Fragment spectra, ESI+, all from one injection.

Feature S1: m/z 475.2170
peak 70.0662 / 41 <C4H8N+>, peak 86.1018 / 8, peak 103.0504 / 5 <C3H7N2O2+>, peak 116.0715 / 59 <C5H10NO2+>, peak 120.0810 / 99 <C8H10N+>, peak 137.0623 / 6, peak 140.0657 / 8, peak 150.0529 / 8, peak 162.1059 / 2, peak 167.0776 / 2, peak 183.0832 / 5, peak 185.0831 / 7 <C10H9N4+>, peak 219.1446 / 18 <C8H19N4O3+>, peak 248.1543 / 8, peak 263.1388 / 100 <C14H19N2O3+>, peak 292.1331 / 9 <C19H18NO2+>, peak 314.1454 / 24 <C14H22N2O6+•>, peak 342.1499 / 8, peak 417.1818 / 4, peak 429.1218 / 11, peak 429.1642 / 14 <C22H25N2O7+>, peak 475.2167 / 62 <precursor>
What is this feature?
Ion C23H31N4O7+, likely [M+H]+ of C23H30N4O7; structure open. Observed at 695 s.
Candidates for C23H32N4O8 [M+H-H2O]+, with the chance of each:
CC(O)C(NC(=O)C(N)CCC(=O)O)C(=O)NC(Cc1ccccc1)C(=O)N1CCCC1C(=O)O (in silico): 0.13
none of these: 0.87

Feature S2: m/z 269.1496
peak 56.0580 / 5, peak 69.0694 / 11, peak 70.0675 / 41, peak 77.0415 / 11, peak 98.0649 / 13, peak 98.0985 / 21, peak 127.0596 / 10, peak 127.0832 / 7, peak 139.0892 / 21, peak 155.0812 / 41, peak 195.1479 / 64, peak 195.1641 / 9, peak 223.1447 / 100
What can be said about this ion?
Neutral losses: CH2O2 to 223.1447. Small ions: 69.0694 C5H9+. Observed at 698 s.

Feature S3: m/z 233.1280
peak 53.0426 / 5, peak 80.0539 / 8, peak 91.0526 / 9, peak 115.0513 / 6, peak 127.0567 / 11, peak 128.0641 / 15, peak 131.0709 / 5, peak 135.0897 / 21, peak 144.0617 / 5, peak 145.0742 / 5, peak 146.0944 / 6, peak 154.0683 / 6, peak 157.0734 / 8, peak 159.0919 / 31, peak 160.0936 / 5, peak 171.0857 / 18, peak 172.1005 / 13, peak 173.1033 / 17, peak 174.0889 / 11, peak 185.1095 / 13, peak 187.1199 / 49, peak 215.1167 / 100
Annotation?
Ion formula probably C13H17N2O2+. This spectrum alone may not be enough to confirm it. Observed at 699 s.

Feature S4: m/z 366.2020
peak 60.0470 / 8, peak 69.0748 / 2, peak 86.0972 / 30 <C5H12N+>, peak 87.0562 / 5 <C3H7N2O+>, peak 105.0664 / 2, peak 116.0710 / 3, peak 120.0813 / 13 <C8H10N+>, peak 128.1062 / 16 <C7H14NO+>, peak 166.0854 / 12 <C9H12NO2+>, peak 173.1276 / 100 <C8H17N2O2+>, peak 201.1206 / 18
Best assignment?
[M+H]+ of C18H27N3O5; a weak lead is Ser-Leu-Phe, CC(C)CC(NC(=O)C(N)CO)C(=O)NC(Cc1ccccc1)C(=O)O or something close to it. Likely class: Polypeptides. Observed at 699 s.
Candidates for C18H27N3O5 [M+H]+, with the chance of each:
Ser-Leu-Phe, CC(C)CC(NC(=O)C(N)CO)C(=O)NC(Cc1ccccc1)C(=O)O: 0.14
Ser-Ile-Phe, CCC(C)C(NC(=O)C(N)CO)C(=O)NC(Cc1ccccc1)C(=O)O: 0.07
none of these: 0.79

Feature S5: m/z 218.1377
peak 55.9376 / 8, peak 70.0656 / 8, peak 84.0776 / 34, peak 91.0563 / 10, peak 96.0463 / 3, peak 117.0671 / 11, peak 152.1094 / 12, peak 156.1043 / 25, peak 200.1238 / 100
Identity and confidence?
Ion formula probably C10H20NO4+. This spectrum alone may not be enough to confirm it. Observed at 701 s.

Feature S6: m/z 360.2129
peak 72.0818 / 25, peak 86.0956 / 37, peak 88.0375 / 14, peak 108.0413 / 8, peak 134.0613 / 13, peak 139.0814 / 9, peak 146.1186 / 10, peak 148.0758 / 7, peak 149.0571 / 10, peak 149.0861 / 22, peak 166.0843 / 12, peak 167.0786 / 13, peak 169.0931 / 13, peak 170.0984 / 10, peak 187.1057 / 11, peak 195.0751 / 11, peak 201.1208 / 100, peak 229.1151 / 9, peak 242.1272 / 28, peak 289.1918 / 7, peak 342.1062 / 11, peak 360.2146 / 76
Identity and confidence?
Ion formula probably C16H30N3O6+. This spectrum alone may not be enough to confirm it. Observed at 702 s.

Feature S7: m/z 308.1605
peak 107.0594 / 25 <C6H7N2+>, peak 121.0809 / 5, peak 133.0739 / 21, peak 148.0758 / 3, peak 149.0640 / 5, peak 149.0754 / 11, peak 161.0763 / 3, peak 170.0975 / 9 <C12H12N+>, peak 172.0846 / 21, peak 176.0788 / 20, peak 177.0685 / 26, peak 189.1391 / 3, peak 202.0881 / 9, peak 216.1455 / 38, peak 226.1358 / 3, peak 244.1429 / 100, peak 262.1745 / 11, peak 290.1505 / 98 <C15H20N3O3+>, peak 290.1755 / 22
Identity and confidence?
Ion C15H22N3O4+, likely [M+H]+ of C15H21N3O4; structure open. Likely class: Carboxylic acids and derivatives. Observed at 703 s.

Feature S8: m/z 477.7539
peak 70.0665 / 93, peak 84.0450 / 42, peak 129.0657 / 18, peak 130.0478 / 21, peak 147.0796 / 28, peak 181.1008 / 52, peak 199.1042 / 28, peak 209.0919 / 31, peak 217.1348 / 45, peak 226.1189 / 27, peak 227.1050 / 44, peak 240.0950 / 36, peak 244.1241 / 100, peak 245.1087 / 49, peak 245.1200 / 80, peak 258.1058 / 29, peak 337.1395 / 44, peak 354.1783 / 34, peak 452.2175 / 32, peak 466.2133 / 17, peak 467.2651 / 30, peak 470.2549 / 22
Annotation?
Small ions: 129.0657 C5H9N2O2+, 84.0450 C4H6NO+. Observed at 704 s.

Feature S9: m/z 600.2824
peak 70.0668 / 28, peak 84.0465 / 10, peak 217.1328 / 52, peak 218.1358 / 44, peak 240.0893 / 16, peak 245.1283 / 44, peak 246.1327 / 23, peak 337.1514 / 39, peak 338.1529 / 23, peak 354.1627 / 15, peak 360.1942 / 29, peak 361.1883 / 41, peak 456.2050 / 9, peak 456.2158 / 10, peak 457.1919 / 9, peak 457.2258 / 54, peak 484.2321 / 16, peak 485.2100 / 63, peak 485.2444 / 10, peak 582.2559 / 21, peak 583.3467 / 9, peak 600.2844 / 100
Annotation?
Ion C29H39N6O8+, likely [M+H]+ of C29H38N6O8; structure open. The selected precursor is its M+1 isotope peak. Observed at 704 s.

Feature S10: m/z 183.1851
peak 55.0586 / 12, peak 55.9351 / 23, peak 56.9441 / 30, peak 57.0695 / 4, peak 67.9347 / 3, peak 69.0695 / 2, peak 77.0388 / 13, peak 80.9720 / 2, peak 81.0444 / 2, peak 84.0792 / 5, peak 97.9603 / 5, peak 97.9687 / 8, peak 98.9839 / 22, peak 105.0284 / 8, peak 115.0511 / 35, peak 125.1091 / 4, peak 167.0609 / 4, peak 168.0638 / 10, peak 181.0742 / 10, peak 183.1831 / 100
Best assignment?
Small ions: 57.0695 C4H9+. Observed at 707 s.

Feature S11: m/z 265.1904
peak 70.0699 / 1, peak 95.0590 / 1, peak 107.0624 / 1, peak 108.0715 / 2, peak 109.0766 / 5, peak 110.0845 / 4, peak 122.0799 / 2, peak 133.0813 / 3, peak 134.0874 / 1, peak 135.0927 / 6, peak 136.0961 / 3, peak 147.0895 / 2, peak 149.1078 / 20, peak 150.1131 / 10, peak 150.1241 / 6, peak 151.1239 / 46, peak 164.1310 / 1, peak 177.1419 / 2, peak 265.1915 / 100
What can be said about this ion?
Candidate ion formulas, none certain: C15H25N2O2+, score 0.33. Small ions: 151.1239 C9H15N2+, 109.0766 C6H9N2+. Observed at 707 s.

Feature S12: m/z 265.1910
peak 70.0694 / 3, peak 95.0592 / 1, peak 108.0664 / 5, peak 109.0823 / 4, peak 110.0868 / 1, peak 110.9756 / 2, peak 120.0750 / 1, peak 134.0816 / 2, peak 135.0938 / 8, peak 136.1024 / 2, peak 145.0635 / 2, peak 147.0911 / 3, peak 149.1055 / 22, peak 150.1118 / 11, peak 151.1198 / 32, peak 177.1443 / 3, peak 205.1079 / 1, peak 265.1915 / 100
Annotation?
Not annotated. Observed at 708 s.

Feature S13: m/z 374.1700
peak 70.0682 / 67, peak 73.0506 / 14, peak 84.0475 / 11, peak 86.0957 / 27 <C5H12N+>, peak 91.0550 / 5 <C7H7+>, peak 103.0572 / 15, peak 116.0704 / 82 <C5H10NO2+>, peak 118.0662 / 6 <C8H8N+>, peak 120.0815 / 100 <C8H10N+>, peak 167.0797 / 9, peak 167.0846 / 12 <C13H11+>, peak 186.0863 / 16 <C7H12N3O3+>, peak 186.1003 / 12, peak 209.1142 / 10 <C7H17N2O5+>, peak 231.1106 / 65, peak 253.9643 / 11, peak 259.1044 / 6, peak 259.1362 / 6, peak 268.0165 / 20, peak 269.0058 / 23, peak 358.0769 / 7, peak 374.1660 / 10
Best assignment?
[M+H]+ of C19H23N3O5; a weak lead is O=C1CCC(C(=O)NC(Cc2ccccc2)C(=O)N2CCCC2C(=O)O)N1 or something close to it. Observed at 709 s.
Candidates, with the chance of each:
O=C1CCC(C(=O)NC(Cc2ccccc2)C(=O)N2CCCC2C(=O)O)N1 as [M+H]+: 0.57
Glu-Phe-Pro, NC(CCC(=O)O)C(=O)NC(Cc1ccccc1)C(=O)N1CCCC1C(=O)O as [M+H-H2O]+: 0.08
none of these: 0.35

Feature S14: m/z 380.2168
peak 69.0020 / 9, peak 74.0613 / 41 <C3H8NO+>, peak 86.0986 / 100, peak 120.0817 / 42 <C8H10N+>, peak 125.1056 / 28, peak 142.1220 / 49 <C8H16NO+>, peak 150.1134 / 10 <C6H16NO3+>, peak 152.1057 / 34, peak 166.0833 / 71 <C4H12N3O4+>, peak 169.1373 / 12, peak 178.0739 / 14 <C9H10N2O2+•>, peak 187.1475 / 64 <C14H19+>, peak 203.1172 / 21 <C12H15N2O+>, peak 215.1352 / 95, peak 221.1290 / 46 <C12H17N2O2+>, peak 231.1108 / 13, peak 249.1106 / 10, peak 267.1282 / 24, peak 267.1385 / 64 <C18H19O2+>, peak 362.1940 / 8, peak 362.2090 / 61 <C19H28N3O4+>, peak 380.2213 / 46 <precursor>
Annotation?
Composition C19H30N3O5+; not identified further. Likely class: Polypeptides. Observed at 709 s.

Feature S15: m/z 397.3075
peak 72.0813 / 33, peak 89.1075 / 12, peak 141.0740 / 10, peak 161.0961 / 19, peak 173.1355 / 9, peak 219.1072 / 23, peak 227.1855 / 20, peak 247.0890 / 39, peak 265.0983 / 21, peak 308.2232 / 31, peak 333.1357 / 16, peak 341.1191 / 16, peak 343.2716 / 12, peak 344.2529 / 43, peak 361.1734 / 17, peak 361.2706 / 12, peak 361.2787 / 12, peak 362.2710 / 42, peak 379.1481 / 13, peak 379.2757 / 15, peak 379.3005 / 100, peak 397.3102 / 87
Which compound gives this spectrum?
Neutral losses: H2O + NH3 to 362.2710. Small ions: 89.1075 C4H13N2+, 72.0813 C4H10N+. Observed at 709 s.

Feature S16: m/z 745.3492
peak 181.0969 / 6 <C9H13N2O2+>, peak 240.0905 / 6, peak 263.1394 / 31 <C14H19N2O3+>, peak 337.1541 / 6, peak 359.0494 / 2, peak 360.1918 / 100, peak 369.1409 / 5, peak 403.1615 / 5, peak 410.2282 / 2, peak 438.1926 / 3, peak 448.1929 / 6, peak 454.1943 / 3, peak 466.1949 / 13, peak 668.3086 / 3, peak 682.3309 / 2, peak 710.3190 / 3, peak 727.2355 / 2, peak 728.3254 / 51 <C34H46N7O11+>, peak 736.3253 / 2, peak 745.3516 / 14 <precursor>
Identity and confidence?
Ion C34H49N8O11+, likely [M+NH4]+ of C34H45N7O11; structure open. Likely class: Polypeptides. Observed at 710 s.

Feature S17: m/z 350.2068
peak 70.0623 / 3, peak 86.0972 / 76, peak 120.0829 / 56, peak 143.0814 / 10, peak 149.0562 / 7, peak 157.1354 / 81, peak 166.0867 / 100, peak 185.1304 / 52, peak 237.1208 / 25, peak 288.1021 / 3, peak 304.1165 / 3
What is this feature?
Ion formula probably C18H28N3O4+. This spectrum alone may not be enough to confirm it. Much of the strong signal is not assigned to this ion. Observed at 711 s.

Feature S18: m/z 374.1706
peak 56.0601 / 9, peak 70.0679 / 76, peak 74.0524 / 4, peak 84.0454 / 27 <C4H6NO+>, peak 87.0414 / 6, peak 91.0576 / 9, peak 103.0533 / 11 <C8H7+>, peak 116.0702 / 100 <C5H10NO2+>, peak 120.0814 / 98 <C8H10N+>, peak 130.0606 / 6 <C4H8N3O2+>, peak 132.1022 / 6 <C6H14NO2+>, peak 144.0845 / 4, peak 167.0816 / 6 <C8H11N2O2+>, peak 170.1081 / 6, peak 186.0877 / 33 <C7H12N3O3+>, peak 231.1112 / 61, peak 259.0895 / 14, peak 263.1350 / 14, peak 269.0051 / 5, peak 269.9998 / 18, peak 356.1659 / 6, peak 358.0687 / 8
Which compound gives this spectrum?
[M+H]+ of C19H23N3O5; a weak lead is O=C1CCC(C(=O)NC(Cc2ccccc2)C(=O)N2CCCC2C(=O)O)N1 or something close to it. Observed at 711 s.
Candidates, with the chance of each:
O=C1CCC(C(=O)NC(Cc2ccccc2)C(=O)N2CCCC2C(=O)O)N1 as [M+H]+: 0.58
Glu-Phe-Pro, NC(CCC(=O)O)C(=O)NC(Cc1ccccc1)C(=O)N1CCCC1C(=O)O as [M+H-H2O]+: 0.08
none of these: 0.34

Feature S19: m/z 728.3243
peak 70.0670 / 4, peak 181.0947 / 2, peak 209.0922 / 3, peak 240.0973 / 4 <C10H14N3O4+>, peak 241.0820 / 7, peak 258.1093 / 8, peak 263.1384 / 51 <C14H19N2O3+>, peak 337.1494 / 10, peak 360.1908 / 100, peak 369.1373 / 17, peak 438.2040 / 2, peak 466.1918 / 21, peak 682.3122 / 3, peak 710.3091 / 5, peak 728.3268 / 40 <precursor>
What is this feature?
Ion C34H46N7O11+, likely [M+H]+ of C34H45N7O11; structure open. Observed at 714 s.

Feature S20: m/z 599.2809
peak 70.0668 / 11, peak 129.0658 / 3, peak 195.1127 / 2, peak 217.1340 / 8 <C13H17N2O+>, peak 240.0978 / 5 <C10H14N3O4+>, peak 245.1286 / 3, peak 263.1391 / 50 <C14H19N2O3+>, peak 292.1300 / 3, peak 309.1534 / 2, peak 314.1888 / 2, peak 337.1495 / 11, peak 360.1916 / 100 <C19H26N3O4+>, peak 456.2256 / 4, peak 484.2194 / 6 <C24H30N5O6+>, peak 599.2778 / 16 <precursor>
Annotation?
Ion formula probably C29H39N6O8+. Observed at 715 s.

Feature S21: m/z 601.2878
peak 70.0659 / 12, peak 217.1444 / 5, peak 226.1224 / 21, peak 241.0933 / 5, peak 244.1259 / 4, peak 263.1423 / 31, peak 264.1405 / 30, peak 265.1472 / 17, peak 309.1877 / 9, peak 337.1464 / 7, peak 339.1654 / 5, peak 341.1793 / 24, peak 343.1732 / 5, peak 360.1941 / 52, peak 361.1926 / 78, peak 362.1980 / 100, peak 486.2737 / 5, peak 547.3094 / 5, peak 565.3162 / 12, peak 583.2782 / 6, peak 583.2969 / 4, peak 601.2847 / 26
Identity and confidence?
Neutral losses: HCl to 565.3162. Small ions: 70.0659 C4H8N+. Observed at 716 s.

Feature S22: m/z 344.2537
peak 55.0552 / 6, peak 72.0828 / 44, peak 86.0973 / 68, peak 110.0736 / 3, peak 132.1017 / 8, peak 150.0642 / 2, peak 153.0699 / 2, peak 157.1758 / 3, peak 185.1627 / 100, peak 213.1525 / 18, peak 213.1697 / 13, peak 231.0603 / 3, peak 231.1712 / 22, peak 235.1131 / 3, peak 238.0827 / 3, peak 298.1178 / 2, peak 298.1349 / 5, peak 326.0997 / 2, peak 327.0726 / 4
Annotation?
Composition C17H34N3O4+; not identified further. This scan alone may not settle the call. Much of the strong signal is not assigned to this ion. Observed at 718 s.

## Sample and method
Source given for the study: vinegar
Mass spectrometer: Agilent 5977B,  TripleTOF5600
Material: commercial vinegar
Data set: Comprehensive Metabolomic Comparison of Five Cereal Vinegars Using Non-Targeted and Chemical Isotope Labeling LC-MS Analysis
Tags: GC-MS, LC-MS
